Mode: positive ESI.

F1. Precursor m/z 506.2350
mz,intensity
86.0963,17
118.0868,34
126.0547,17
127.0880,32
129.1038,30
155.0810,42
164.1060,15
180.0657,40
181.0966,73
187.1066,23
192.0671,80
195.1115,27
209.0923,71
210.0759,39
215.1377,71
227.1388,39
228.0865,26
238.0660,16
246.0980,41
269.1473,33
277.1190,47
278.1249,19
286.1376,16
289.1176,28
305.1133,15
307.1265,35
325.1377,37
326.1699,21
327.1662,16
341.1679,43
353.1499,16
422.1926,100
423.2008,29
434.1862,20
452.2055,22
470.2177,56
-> Tentative composition C21H36N3O11+. This scan alone may not settle the call. It comes off at 1.2 min.
Peak assignments: 423.2008 C20H29N3O7+• | 422.1926 C20H28N3O7+ (loss of CH8O4) | 327.1662 C13H27O9+ | 326.1699 C15H24N3O5+ | 325.1377 C15H21N2O6+ | 277.1190 C14H17N2O4+ | 246.0980 C10H16NO6+ | 228.0865 C10H14NO5+ | 227.1388 C11H19N2O3+ | 215.1377 C10H19N2O3+ | 210.0759 C10H12NO4+ | 209.0923 C10H13N2O3+ | 192.0671 C13H8N2+• | 187.1066 C8H15N2O3+ | 181.0966 C9H13N2O2+ | 180.0657 C9H10NO3+ | 164.1060 C10H14NO+ | 155.0810 C7H11N2O2+ | 126.0547 C6H8NO2+ | 118.0868 C5H12NO2+ | 86.0963 C5H12N+

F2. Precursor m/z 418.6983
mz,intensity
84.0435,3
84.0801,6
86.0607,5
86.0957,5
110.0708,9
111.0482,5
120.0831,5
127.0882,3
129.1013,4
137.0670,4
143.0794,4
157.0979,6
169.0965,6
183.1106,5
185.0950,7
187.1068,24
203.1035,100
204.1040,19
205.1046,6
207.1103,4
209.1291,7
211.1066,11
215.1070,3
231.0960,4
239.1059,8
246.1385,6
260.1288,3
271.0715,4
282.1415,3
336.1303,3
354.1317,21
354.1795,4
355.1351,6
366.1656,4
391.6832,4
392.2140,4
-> Fragments with one fitting formula: 110.0708 C5H8N3+, 86.0957 C5H12N+, 84.0801 C5H10N+. Formula: undetermined. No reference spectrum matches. It comes off at 1.2 min.

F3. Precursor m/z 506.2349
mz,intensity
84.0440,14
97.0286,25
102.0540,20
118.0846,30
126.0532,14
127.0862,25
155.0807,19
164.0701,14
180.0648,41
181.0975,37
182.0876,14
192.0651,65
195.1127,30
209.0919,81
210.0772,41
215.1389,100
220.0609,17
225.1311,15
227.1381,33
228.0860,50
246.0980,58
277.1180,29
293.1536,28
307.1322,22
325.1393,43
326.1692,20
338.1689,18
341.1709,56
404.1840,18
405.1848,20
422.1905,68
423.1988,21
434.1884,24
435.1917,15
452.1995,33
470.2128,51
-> Tentative composition C21H36N3O11+. This scan alone may not settle the call. It comes off at 1.2 min.
Peak assignments: 470.2128 C21H32N3O9+ (loss of 2 H2O) | 452.1995 C18H32N2O11+• | 434.1884 C18H30N2O10+• | 423.1988 C17H31N2O10+ (loss of C4H5NO) | 422.1905 C20H28N3O7+ (loss of CH8O4) | 405.1848 C17H29N2O9+ | 404.1840 C20H26N3O6+ | 341.1709 C16H25N2O6+ | 326.1692 C15H24N3O5+ | 325.1393 C15H21N2O6+ | 293.1536 C20H21O2+ | 277.1180 C14H17N2O4+ | 246.0980 C10H16NO6+ | 228.0860 C10H14NO5+ | 227.1381 C11H19N2O3+ | 220.0609 C11H10NO4+ | 215.1389 C10H19N2O3+ | 210.0772 C10H12NO4+ | 209.0919 C10H13N2O3+ | 195.1127 C10H15N2O2+ | 192.0651 C10H10NO3+ | 181.0975 C9H13N2O2+ | 180.0648 C9H10NO3+ | 164.0701 C9H10NO2+ | 155.0807 C7H11N2O2+ | 127.0862 C6H11N2O+ | 102.0540 C4H8NO2+ | 97.0286 C5H5O2+ | 84.0440 C4H6NO+

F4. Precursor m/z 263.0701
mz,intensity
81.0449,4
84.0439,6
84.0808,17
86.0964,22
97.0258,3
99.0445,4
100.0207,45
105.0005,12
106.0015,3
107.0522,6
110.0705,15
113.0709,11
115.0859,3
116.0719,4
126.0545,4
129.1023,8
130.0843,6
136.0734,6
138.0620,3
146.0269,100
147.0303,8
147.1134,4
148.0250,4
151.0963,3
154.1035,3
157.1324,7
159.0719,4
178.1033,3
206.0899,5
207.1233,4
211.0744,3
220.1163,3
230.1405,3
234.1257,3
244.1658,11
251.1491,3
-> Fragments with one fitting formula: 113.0709 C5H9N2O+, 110.0705 C5H8N3+, 86.0964 C5H12N+, 84.0808 C5H10N+, 84.0439 C4H6NO+. Candidate ion formulas, none certain: C9H15N2O5S+ (score 0.26, explains 75%). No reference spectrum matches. It comes off at 1.3 min.

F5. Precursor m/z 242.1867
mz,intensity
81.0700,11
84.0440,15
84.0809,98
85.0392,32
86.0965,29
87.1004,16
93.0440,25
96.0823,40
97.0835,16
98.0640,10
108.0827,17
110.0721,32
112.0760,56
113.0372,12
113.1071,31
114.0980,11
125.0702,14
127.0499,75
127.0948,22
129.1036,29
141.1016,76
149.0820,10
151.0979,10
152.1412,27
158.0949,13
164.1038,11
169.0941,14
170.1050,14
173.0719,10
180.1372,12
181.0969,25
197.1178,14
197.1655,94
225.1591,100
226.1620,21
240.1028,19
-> Tentative composition C12H24N3O2+. It comes off at 1.3 min.
Peak assignments: 225.1591 C12H21N2O2+ (loss of NH3) | 197.1655 C11H21N2O+ (loss of CH3NO) | 180.1372 C11H18NO+ (loss of CH6N2O) | 141.1016 C7H13N2O+ | 127.0499 C5H7N2O2+ | 125.0702 C6H9N2O+ | 113.1071 C6H13N2+ | 112.0760 C6H10NO+ | 110.0721 C5H8N3+ | 93.0440 C5H5N2+ | 86.0965 C5H12N+ | 85.0392 C3H5N2O+ | 84.0809 C5H10N+ | 84.0440 C4H6NO+ | 81.0700 C6H9+

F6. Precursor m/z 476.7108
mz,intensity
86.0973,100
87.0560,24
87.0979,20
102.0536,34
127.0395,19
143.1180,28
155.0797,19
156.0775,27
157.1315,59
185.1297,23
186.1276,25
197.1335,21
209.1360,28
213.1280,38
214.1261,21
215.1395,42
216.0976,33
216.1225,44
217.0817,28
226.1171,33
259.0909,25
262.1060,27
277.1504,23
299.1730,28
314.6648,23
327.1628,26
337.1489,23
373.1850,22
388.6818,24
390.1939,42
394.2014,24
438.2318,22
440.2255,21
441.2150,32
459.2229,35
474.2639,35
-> Fragments with one fitting formula: 127.0395 C6H7O3+, 87.0560 C3H7N2O+, 86.0973 C5H12N+. Formula: undetermined. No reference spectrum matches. It comes off at 1.3 min.

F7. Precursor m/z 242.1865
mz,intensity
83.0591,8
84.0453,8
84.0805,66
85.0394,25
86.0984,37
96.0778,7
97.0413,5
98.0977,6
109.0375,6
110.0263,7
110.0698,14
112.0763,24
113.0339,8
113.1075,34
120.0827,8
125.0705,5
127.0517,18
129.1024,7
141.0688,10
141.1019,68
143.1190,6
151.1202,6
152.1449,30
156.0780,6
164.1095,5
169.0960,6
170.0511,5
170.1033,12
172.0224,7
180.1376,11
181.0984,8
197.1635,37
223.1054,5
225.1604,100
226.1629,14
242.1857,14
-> Likely formula C12H23N3O2 ([M+H]+, ion C12H24N3O2+). It comes off at 1.3 min.
Possible structures for C12H23N3O2 [M+H]+ (probability): 3-(4-aminobutyl)-6-(2-methylpropyl)piperazine-2,5-dione, CC(C)CC1NC(=O)C(CCCCN)NC1=O: 0.34 | 3-(4-aminobutyl)-6-[(2S)-butan-2-yl]piperazine-2,5-dione, CCC(C)C1NC(=O)C(CCCCN)NC1=O (in silico): 0.12 | none of these: 0.54
Peak assignments: 242.1857 C12H24N3O2+ (precursor) | 225.1604 C12H21N2O2+ (loss of NH3) | 180.1376 C11H18NO+ (loss of CH6N2O) | 141.1019 C7H13N2O+ | 129.1024 C6H13N2O+ | 125.0705 C6H9N2O+ | 113.1075 C6H13N2+ | 113.0339 C4H5N2O2+ | 112.0763 C6H10NO+ | 85.0394 C3H5N2O+ | 84.0805 C5H10N+ | 84.0453 C4H6NO+

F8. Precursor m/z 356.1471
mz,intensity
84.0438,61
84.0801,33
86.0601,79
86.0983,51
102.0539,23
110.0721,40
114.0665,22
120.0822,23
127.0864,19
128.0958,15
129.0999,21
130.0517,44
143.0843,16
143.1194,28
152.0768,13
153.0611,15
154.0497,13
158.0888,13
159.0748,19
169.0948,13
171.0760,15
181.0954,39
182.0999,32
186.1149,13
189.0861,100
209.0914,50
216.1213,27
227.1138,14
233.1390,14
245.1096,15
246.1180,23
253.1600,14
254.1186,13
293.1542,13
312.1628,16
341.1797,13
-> Tentative composition C15H22N3O7+. This scan alone may not settle the call. It comes off at 1.3 min.
Peak assignments: 209.0914 C10H13N2O3+ | 189.0861 C7H13N2O4+ | 186.1149 C12H14N2+• | 171.0760 C7H11N2O3+ | 154.0497 C7H8NO3+ | 130.0517 C8H6N2+• | 127.0864 C6H11N2O+ | 114.0665 C4H8N3O+ | 110.0721 C5H8N3+ | 86.0601 C4H8NO+ | 84.0801 C5H10N+ | 84.0438 C4H6NO+

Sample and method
Species: Bacteroides caccae
Acquired on: maXis
Run details: time: 72 h anaerobic incubation; medium: reinforced clostridial medium with bile salts; extract: methanol; strain: Bacteroides caccae CL03T12C61; method: polar C18 reverse phase, positive ESI, maXis Q-ToF; material: bacterial culture
Project: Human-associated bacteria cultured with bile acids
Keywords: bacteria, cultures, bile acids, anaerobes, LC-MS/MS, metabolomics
